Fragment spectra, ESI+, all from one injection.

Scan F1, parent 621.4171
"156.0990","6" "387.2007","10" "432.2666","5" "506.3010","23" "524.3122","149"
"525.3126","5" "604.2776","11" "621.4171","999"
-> The ion is C30H62NaO11+. This ion alone may not settle the call. RT = 564 s

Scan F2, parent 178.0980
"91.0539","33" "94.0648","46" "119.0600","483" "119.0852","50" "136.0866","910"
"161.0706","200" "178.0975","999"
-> Precursor loses NH3 to 161.0706, C2H2O to 136.0866. Low-mass fragments fit 136.0866 C7H10N3+, 119.0852 C9H11+, 119.0600 C7H7N2+, 94.0648 C6H8N+. RT = 103 s

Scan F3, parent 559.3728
"523.3504","9" "541.3621","251" [C32H49N2O5+ (loss of H2O)] "542.3652","60" "559.3725","999" [C32H51N2O6+ precursor]
-> Ion formula probably C32H51N2O6+. (p = 0.57). RT = 453 s.
Possible structures for C32H50N2O6 [M+H]+ (probability): CC1CC(C)CC(C)C(O)C(C#N)=CC=CCC(C2CCCC2C(=O)N2CCOCC2)OC(=O)CC(O)C(C)C1: 12%; CC1(C)CC(C(CC(=O)O)NC(=O)CON=C2C=C3CCC4C(CCC5(C)C4CCC5(C)O)C3(C)CC2)CCO1: 4%; none of these: 84%

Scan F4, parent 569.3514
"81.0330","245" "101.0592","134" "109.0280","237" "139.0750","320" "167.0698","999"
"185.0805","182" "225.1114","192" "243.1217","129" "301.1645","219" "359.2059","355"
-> Low-mass fragments fit 167.0698 C9H11O3+, 139.0750 C8H11O2+, 109.0280 C6H5O2+, 101.0592 C5H9O2+, 81.0330 C5H5O+. RT = 308 s

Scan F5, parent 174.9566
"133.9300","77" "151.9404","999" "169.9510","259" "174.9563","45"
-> Reads as inorganic or metal-containing ion. (p = 0.80). RT = 71 s

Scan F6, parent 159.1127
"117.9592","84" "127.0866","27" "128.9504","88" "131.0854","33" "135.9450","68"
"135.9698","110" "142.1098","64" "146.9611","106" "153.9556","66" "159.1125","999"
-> Ion formula probably C7H15N2O2+. This scan alone may not settle the call. RT = 51 s

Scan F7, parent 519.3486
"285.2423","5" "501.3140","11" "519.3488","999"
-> The ion is C25H52NaO9+. This ion alone may not settle the call. RT = 546 s

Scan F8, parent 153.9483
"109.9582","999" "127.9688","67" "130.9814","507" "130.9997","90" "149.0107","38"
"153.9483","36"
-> Reads as inorganic or metal-containing ion. (p = 0.80). RT = 65 s

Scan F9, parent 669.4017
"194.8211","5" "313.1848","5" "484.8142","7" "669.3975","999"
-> The ion is C30H62NaO14+. This ion alone may not settle the call. RT = 333 s

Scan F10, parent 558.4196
"57.0338","127" [C3H5O+] "59.0494","691" [C3H7O+] "89.0593","178" [C4H9O2+] "99.0799","109" [C6H11O+] "115.0749","253" [C6H11O2+]
"117.0905","999" [C6H13O2+] "133.0854","185" [C6H13O3+] "157.1225","107" [C9H17O2+] "175.1321","275" [C9H19O3+] "233.1738","99" [C12H25O4+]
-> Tentatively PPG (9), CC(O)COC(C)COC(C)COC(C)COC(C)COC(C)COC(C)COC(C)COC(C)CO (C27H56O10, [M+NH4]+). (p = 0.67). RT = 405 s.
Possible structures for C27H56O10 [M+NH4]+ (probability): PPG (9), CC(O)COC(C)COC(C)COC(C)COC(C)COC(C)COC(C)COC(C)COC(C)CO: 67%; none of these: 33%

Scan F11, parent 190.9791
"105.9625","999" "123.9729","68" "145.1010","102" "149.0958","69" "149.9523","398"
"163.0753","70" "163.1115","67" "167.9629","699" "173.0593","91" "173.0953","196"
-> Reads as inorganic or metal-containing ion. (p = 0.80). RT = 57 s

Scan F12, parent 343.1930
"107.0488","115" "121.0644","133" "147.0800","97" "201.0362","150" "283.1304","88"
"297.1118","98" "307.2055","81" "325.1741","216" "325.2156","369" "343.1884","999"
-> Low-mass fragments fit 121.0644 C8H9O+, 107.0488 C7H7O+. RT = 455 s

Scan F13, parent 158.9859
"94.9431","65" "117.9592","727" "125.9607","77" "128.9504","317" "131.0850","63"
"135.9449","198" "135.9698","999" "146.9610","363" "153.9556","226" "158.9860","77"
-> Reads as inorganic or metal-containing ion. (p = 0.80). RT = 56 s

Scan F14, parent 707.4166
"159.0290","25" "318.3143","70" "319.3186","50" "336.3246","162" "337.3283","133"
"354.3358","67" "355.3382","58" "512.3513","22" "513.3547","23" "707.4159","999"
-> Not annotated. RT = 426 s

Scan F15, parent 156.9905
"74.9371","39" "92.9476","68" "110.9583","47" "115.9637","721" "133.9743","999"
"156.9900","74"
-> Reads as inorganic or metal-containing ion. (p = 0.80). RT = 79 s

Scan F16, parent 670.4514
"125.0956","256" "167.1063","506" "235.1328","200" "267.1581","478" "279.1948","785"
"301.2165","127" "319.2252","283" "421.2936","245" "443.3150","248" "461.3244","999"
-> Low-mass fragments fit 167.1063 C10H15O2+, 125.0956 C8H13O+. RT = 727 s

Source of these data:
Source given for the study: environmental samples
Instrument: LTQ Orbitrap Elite
This injection: material: sea spray aerosol on filter
Data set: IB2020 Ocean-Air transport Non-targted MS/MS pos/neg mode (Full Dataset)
